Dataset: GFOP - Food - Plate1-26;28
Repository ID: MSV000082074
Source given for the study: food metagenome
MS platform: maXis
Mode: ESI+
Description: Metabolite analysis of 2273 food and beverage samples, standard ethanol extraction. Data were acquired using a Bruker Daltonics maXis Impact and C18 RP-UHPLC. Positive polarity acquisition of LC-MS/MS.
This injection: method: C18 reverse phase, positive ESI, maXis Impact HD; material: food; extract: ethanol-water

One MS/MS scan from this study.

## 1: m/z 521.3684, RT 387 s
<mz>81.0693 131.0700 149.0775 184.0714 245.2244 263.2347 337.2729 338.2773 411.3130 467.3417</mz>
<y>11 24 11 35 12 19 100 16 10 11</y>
By mass alone: 131.0700 C6H11O3+, 81.0693 C6H9+. No confident formula. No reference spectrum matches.
